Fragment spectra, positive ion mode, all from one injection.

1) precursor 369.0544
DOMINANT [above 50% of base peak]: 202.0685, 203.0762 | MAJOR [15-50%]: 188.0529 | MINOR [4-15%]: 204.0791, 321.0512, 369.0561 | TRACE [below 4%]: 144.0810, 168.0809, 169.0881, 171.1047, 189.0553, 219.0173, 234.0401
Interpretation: Likely formula C19H16N2S3 ([M+H]+, ion C19H17N2S3+). Likely class: Benzothiazoles. Estimated probability 0.77. RT 42.6 min.
Fragment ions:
188.0529 = C11H10NS+
202.0685 = C12H12NS+
321.0512 = C18H13N2S2+ (loss of CH4S)
369.0561 = C19H17N2S3+ (precursor)

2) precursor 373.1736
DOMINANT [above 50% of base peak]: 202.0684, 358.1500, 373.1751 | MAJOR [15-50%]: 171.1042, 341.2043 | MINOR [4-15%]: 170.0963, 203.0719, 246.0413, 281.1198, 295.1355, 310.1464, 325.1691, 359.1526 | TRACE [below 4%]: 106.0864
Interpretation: [M+H]+ of C24H24N2S; best candidate, uncertain: CN(C)c1ccc(Sc2ccc(N(C)C)c3ccccc23)c2ccccc12. This scan alone may not settle the call. Estimated probability 0.57. RT 42.6 min.
Structure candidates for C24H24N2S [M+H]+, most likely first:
CN(C)c1ccc(Sc2ccc(N(C)C)c3ccccc23)c2ccccc12, p=57%
not listed, p=43%
Fragment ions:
170.0963 = C12H12N+
202.0684 = C12H12NS+
325.1691 = C23H21N2+ (loss of CH4S)
341.2043 = C24H25N2+ (loss of S)
373.1751 = C24H25N2S+ (precursor)

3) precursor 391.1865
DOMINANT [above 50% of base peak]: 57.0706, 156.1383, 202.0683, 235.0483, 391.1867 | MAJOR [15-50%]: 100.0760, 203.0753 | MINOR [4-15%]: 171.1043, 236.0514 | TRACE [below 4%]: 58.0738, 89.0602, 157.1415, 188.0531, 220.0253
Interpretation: Reads as metal adduct ion. Estimated probability 0.58. RT 42.6 min.

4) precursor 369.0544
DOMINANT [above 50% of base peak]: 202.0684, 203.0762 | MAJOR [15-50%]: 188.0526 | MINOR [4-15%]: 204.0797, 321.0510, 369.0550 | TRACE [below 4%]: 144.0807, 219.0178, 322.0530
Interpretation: Likely formula C19H16N2S3 ([M+H]+, ion C19H17N2S3+). Likely class: Benzothiazoles. Estimated probability 0.77. RT 42.6 min.
Fragment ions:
188.0526 = C11H10NS+
202.0684 = C12H12NS+
321.0510 = C18H13N2S2+ (loss of CH4S)
369.0550 = C19H17N2S3+ (precursor)

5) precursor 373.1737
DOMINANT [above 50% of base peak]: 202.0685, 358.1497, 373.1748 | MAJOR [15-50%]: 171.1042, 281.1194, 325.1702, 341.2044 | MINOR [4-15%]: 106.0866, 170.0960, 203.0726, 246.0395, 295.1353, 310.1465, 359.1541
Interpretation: [M+H]+ of C24H24N2S; best candidate, uncertain: CN(C)c1ccc(Sc2ccc(N(C)C)c3ccccc23)c2ccccc12. This scan alone may not settle the call. Estimated probability 0.57. RT 42.6 min.
Structure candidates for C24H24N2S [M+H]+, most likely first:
CN(C)c1ccc(Sc2ccc(N(C)C)c3ccccc23)c2ccccc12, p=57%
not listed, p=43%
Fragment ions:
170.0960 = C12H12N+
202.0685 = C12H12NS+
325.1702 = C23H21N2+ (loss of CH4S)
341.2044 = C24H25N2+ (loss of S)
373.1748 = C24H25N2S+ (precursor)

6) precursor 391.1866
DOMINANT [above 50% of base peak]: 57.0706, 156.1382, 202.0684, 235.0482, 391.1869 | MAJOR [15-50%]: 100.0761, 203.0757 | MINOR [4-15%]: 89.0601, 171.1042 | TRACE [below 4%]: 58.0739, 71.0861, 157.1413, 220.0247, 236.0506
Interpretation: Reads as metal adduct ion. Estimated probability 0.58. RT 42.6 min.

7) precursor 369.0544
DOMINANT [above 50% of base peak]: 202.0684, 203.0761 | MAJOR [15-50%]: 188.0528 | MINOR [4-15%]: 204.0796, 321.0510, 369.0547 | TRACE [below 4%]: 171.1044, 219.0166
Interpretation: Likely formula C19H16N2S3 ([M+H]+, ion C19H17N2S3+). Likely class: Benzothiazoles. Estimated probability 0.77. RT 42.6 min.
Fragment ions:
188.0528 = C11H10NS+
202.0684 = C12H12NS+
321.0510 = C18H13N2S2+ (loss of CH4S)
369.0547 = C19H17N2S3+ (precursor)

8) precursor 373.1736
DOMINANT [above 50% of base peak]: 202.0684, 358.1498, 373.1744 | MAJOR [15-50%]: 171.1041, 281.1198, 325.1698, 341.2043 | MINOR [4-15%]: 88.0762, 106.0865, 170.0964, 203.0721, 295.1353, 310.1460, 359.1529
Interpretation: [M+H]+ of C24H24N2S; best candidate, uncertain: CN(C)c1ccc(Sc2ccc(N(C)C)c3ccccc23)c2ccccc12. This scan alone may not settle the call. Estimated probability 0.56. RT 42.6 min.
Structure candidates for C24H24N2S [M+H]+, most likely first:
CN(C)c1ccc(Sc2ccc(N(C)C)c3ccccc23)c2ccccc12, p=56%
not listed, p=44%
Fragment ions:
170.0964 = C12H12N+
202.0684 = C12H12NS+
325.1698 = C23H21N2+ (loss of CH4S)
341.2043 = C24H25N2+ (loss of S)
373.1744 = C24H25N2S+ (precursor)

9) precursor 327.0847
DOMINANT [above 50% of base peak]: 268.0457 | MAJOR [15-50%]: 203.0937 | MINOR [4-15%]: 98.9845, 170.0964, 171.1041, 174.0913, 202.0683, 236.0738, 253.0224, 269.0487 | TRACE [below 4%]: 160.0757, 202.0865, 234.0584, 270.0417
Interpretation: Formula candidates: C8H22N2NaO6P2+ (score 0.12, explains 94%). RT 42.7 min.

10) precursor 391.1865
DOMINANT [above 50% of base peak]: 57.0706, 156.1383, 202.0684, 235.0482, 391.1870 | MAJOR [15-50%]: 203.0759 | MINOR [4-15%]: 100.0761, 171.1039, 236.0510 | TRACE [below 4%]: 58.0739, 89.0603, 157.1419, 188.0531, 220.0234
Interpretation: Reads as metal adduct ion. Estimated probability 0.58. RT 42.7 min.

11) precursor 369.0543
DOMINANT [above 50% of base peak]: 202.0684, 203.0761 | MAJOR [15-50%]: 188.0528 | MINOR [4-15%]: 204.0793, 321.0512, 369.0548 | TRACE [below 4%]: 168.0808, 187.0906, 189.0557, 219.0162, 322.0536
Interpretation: Likely formula C19H16N2S3 ([M+H]+, ion C19H17N2S3+). Likely class: Benzothiazoles. Estimated probability 0.77. RT 42.7 min.
Fragment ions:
188.0528 = C11H10NS+
202.0684 = C12H12NS+
321.0512 = C18H13N2S2+ (loss of CH4S)
369.0548 = C19H17N2S3+ (precursor)

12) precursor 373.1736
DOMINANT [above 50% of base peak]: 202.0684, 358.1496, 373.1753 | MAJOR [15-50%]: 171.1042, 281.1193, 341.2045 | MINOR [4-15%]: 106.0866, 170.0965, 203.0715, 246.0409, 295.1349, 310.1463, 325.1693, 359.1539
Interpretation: [M+H]+ of C24H24N2S; best candidate, uncertain: CN(C)c1ccc(Sc2ccc(N(C)C)c3ccccc23)c2ccccc12. This scan alone may not settle the call. Estimated probability 0.56. RT 42.7 min.
Structure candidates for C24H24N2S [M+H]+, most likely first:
CN(C)c1ccc(Sc2ccc(N(C)C)c3ccccc23)c2ccccc12, p=56%
not listed, p=44%
Fragment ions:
170.0965 = C12H12N+
202.0684 = C12H12NS+
325.1693 = C23H21N2+ (loss of CH4S)
341.2045 = C24H25N2+ (loss of S)
373.1753 = C24H25N2S+ (precursor)

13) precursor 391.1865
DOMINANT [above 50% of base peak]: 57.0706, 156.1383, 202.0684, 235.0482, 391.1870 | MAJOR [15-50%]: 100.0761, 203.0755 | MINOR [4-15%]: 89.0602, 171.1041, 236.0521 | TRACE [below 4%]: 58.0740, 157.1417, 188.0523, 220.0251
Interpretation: Reads as metal adduct ion. Estimated probability 0.58. RT 42.7 min.

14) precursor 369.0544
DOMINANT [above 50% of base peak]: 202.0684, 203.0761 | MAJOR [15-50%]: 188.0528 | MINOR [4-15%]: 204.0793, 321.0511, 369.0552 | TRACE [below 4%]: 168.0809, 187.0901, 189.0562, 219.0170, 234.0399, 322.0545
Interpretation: Likely formula C19H16N2S3 ([M+H]+, ion C19H17N2S3+). Likely class: Benzothiazoles. Estimated probability 0.77. RT 42.7 min.
Fragment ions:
188.0528 = C11H10NS+
202.0684 = C12H12NS+
321.0511 = C18H13N2S2+ (loss of CH4S)
369.0552 = C19H17N2S3+ (precursor)

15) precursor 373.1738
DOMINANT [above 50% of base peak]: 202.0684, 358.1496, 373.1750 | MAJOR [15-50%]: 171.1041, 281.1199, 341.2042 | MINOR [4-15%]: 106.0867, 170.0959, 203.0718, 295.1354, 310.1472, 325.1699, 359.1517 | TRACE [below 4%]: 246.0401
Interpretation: [M+H]+ of C24H24N2S; best candidate, uncertain: CN(C)c1ccc(Sc2ccc(N(C)C)c3ccccc23)c2ccccc12. This scan alone may not settle the call. Estimated probability 0.56. RT 42.7 min.
Structure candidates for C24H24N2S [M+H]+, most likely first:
CN(C)c1ccc(Sc2ccc(N(C)C)c3ccccc23)c2ccccc12, p=56%
not listed, p=44%
Fragment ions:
170.0959 = C12H12N+
202.0684 = C12H12NS+
325.1699 = C23H21N2+ (loss of CH4S)
341.2042 = C24H25N2+ (loss of S)
373.1750 = C24H25N2S+ (precursor)

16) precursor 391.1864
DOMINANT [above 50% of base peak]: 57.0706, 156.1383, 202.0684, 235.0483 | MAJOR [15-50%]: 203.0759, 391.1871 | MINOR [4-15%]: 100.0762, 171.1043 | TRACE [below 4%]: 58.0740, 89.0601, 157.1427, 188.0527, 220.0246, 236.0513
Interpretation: Reads as metal adduct ion. Estimated probability 0.58. RT 42.7 min.

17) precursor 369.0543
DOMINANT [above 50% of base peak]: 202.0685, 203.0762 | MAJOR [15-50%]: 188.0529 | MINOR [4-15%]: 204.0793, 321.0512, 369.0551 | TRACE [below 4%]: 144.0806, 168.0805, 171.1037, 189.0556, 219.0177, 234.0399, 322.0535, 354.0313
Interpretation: Likely formula C19H16N2S3 ([M+H]+, ion C19H17N2S3+). Likely class: Benzothiazoles. Estimated probability 0.77. RT 42.7 min.
Fragment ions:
188.0529 = C11H10NS+
202.0685 = C12H12NS+
321.0512 = C18H13N2S2+ (loss of CH4S)
369.0551 = C19H17N2S3+ (precursor)

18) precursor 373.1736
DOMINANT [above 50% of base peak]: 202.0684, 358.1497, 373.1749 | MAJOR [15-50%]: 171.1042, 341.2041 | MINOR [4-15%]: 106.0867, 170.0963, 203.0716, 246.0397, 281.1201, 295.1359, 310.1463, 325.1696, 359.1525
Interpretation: [M+H]+ of C24H24N2S; best candidate, uncertain: CN(C)c1ccc(Sc2ccc(N(C)C)c3ccccc23)c2ccccc12. This scan alone may not settle the call. Estimated probability 0.57. RT 42.7 min.
Structure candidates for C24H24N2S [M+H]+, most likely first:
CN(C)c1ccc(Sc2ccc(N(C)C)c3ccccc23)c2ccccc12, p=57%
not listed, p=43%
Fragment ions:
170.0963 = C12H12N+
202.0684 = C12H12NS+
325.1696 = C23H21N2+ (loss of CH4S)
341.2041 = C24H25N2+ (loss of S)
373.1749 = C24H25N2S+ (precursor)

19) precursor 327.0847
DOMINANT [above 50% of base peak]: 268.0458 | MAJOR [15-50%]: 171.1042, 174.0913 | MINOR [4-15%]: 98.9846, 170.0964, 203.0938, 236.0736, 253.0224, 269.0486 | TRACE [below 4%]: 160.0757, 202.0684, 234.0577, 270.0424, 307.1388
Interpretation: Formula candidates: C8H22N2NaO6P2+ (score 0.12, explains 94%). RT 42.7 min.

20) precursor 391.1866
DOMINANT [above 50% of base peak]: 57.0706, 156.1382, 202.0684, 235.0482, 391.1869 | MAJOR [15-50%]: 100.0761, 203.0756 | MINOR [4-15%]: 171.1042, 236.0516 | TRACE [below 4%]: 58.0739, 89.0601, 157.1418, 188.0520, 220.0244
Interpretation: Reads as metal adduct ion. Estimated probability 0.58. RT 42.7 min.

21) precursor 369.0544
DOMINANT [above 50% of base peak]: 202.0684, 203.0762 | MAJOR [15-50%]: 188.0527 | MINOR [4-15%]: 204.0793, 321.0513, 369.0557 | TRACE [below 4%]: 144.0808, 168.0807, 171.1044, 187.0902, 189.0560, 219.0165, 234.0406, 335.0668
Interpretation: Likely formula C19H16N2S3 ([M+H]+, ion C19H17N2S3+). Likely class: Benzothiazoles. Estimated probability 0.77. RT 42.7 min.
Fragment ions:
188.0527 = C11H10NS+
202.0684 = C12H12NS+
321.0513 = C18H13N2S2+ (loss of CH4S)
369.0557 = C19H17N2S3+ (precursor)

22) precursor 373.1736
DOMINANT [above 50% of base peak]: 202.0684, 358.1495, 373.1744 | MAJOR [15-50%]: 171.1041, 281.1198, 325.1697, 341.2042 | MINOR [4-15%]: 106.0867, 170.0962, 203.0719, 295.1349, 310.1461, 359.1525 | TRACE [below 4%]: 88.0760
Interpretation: [M+H]+ of C24H24N2S; best candidate, uncertain: CN(C)c1ccc(Sc2ccc(N(C)C)c3ccccc23)c2ccccc12. This scan alone may not settle the call. Estimated probability 0.57. RT 42.7 min.
Structure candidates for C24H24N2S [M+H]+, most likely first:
CN(C)c1ccc(Sc2ccc(N(C)C)c3ccccc23)c2ccccc12, p=57%
not listed, p=43%
Fragment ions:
170.0962 = C12H12N+
202.0684 = C12H12NS+
325.1697 = C23H21N2+ (loss of CH4S)
341.2042 = C24H25N2+ (loss of S)
373.1744 = C24H25N2S+ (precursor)

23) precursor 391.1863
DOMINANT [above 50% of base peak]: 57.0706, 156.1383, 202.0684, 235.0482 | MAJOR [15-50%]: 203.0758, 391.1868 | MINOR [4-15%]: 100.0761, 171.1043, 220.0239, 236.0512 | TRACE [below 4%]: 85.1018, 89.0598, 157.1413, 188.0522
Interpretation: Reads as metal adduct ion. Estimated probability 0.58. RT 42.7 min.

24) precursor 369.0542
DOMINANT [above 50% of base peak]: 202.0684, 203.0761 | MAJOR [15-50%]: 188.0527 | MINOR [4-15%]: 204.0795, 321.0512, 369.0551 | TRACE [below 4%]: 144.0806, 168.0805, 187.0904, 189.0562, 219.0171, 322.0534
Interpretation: Likely formula C19H16N2S3 ([M+H]+, ion C19H17N2S3+). Likely class: Benzothiazoles. Estimated probability 0.77. RT 42.7 min.
Fragment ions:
188.0527 = C11H10NS+
202.0684 = C12H12NS+
321.0512 = C18H13N2S2+ (loss of CH4S)
369.0551 = C19H17N2S3+ (precursor)

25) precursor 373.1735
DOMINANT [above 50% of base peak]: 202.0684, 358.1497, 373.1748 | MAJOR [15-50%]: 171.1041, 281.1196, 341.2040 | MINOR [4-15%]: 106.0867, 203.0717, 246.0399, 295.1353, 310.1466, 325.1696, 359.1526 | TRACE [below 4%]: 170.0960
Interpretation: [M+H]+ of C24H24N2S; best candidate, uncertain: CN(C)c1ccc(Sc2ccc(N(C)C)c3ccccc23)c2ccccc12. This scan alone may not settle the call. Estimated probability 0.57. RT 42.7 min.
Structure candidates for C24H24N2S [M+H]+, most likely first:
CN(C)c1ccc(Sc2ccc(N(C)C)c3ccccc23)c2ccccc12, p=57%
not listed, p=43%
Fragment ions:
170.0960 = C12H12N+
202.0684 = C12H12NS+
325.1696 = C23H21N2+ (loss of CH4S)
341.2040 = C24H25N2+ (loss of S)
373.1748 = C24H25N2S+ (precursor)

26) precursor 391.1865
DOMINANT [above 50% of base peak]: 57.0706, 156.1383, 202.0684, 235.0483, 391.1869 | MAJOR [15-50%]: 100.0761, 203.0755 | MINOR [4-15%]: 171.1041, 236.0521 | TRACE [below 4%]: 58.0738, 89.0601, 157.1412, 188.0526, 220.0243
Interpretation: Reads as metal adduct ion. Estimated probability 0.58. RT 42.7 min.

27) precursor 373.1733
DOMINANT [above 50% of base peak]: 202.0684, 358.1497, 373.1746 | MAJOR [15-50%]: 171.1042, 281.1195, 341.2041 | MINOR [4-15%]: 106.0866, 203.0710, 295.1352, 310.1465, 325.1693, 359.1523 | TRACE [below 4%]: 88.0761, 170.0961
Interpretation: [M+H]+ of C24H24N2S; best candidate, uncertain: CN(C)c1ccc(Sc2ccc(N(C)C)c3ccccc23)c2ccccc12. This scan alone may not settle the call. Estimated probability 0.57. RT 42.7 min.
Structure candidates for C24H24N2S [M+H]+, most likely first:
CN(C)c1ccc(Sc2ccc(N(C)C)c3ccccc23)c2ccccc12, p=57%
not listed, p=43%
Fragment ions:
170.0961 = C12H12N+
202.0684 = C12H12NS+
325.1693 = C23H21N2+ (loss of CH4S)
341.2041 = C24H25N2+ (loss of S)
373.1746 = C24H25N2S+ (precursor)

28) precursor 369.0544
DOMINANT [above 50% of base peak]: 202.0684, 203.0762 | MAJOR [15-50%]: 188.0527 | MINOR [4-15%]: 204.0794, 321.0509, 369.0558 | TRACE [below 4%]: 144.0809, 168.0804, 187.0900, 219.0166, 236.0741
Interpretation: Likely formula C19H16N2S3 ([M+H]+, ion C19H17N2S3+). Likely class: Benzothiazoles. Estimated probability 0.77. RT 42.7 min.
Fragment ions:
188.0527 = C11H10NS+
202.0684 = C12H12NS+
321.0509 = C18H13N2S2+ (loss of CH4S)
369.0558 = C19H17N2S3+ (precursor)

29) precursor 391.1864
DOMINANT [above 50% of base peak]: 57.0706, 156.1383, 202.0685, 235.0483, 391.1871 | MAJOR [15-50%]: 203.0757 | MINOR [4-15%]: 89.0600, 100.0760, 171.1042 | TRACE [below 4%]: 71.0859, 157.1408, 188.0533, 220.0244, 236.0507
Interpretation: Reads as metal adduct ion. Estimated probability 0.58. RT 42.8 min.

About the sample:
Source given for the study: environmental samples
Method: carbonyl derivatization
Dataset: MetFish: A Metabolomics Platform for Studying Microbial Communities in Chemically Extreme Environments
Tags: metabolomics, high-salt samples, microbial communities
